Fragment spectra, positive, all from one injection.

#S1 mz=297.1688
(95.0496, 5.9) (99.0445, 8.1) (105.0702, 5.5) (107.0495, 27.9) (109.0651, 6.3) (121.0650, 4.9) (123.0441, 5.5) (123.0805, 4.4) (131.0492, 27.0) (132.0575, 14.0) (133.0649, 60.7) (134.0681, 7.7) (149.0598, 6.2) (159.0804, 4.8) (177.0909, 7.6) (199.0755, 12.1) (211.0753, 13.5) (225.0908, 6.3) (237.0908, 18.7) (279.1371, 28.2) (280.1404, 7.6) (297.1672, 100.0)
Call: Fragments with one fitting formula: 123.0441 C7H7O2+, 121.0650 C8H9O+, 109.0651 C7H9O+, 107.0495 C7H7O+, 105.0702 C8H9+, 99.0445 C5H7O2+, 95.0496 C6H7O+. Observed at 137 s.

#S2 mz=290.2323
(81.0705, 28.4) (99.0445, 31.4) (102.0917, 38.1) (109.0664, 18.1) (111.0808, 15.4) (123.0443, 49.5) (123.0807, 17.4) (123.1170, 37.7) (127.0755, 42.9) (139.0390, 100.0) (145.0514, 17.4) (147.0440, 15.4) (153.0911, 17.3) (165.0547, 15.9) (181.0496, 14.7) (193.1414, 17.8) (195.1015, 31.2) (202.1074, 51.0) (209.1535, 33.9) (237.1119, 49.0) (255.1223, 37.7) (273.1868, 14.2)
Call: Best ion formula, uncertain: C15H32NO4+. A better scan would help confirm this. Observed at 139 s.

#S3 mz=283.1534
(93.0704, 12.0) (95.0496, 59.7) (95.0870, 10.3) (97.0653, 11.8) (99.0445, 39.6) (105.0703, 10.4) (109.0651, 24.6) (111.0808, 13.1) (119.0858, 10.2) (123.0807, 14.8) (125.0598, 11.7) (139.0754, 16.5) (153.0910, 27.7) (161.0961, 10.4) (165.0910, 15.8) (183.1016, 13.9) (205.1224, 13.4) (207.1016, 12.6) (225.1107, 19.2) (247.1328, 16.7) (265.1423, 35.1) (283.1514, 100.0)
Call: Mass differences fit H2O to 265.1423, 2 H2O to 247.1328. Fragments with one fitting formula: 125.0598 C7H9O2+, 119.0858 C9H11+, 111.0808 C7H11O+, 109.0651 C7H9O+, 105.0703 C8H9+, 99.0445 C5H7O2+, 97.0653 C6H9O+, 95.0496 C6H7O+, 93.0704 C7H9+. Observed at 139 s.

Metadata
Listed for the study as a whole: Homo sapiens, environmental samples
MS platform: Orbitrap (Q-Exactive)
Study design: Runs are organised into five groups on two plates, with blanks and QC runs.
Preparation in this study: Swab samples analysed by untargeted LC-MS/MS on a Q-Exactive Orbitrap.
Material: swab
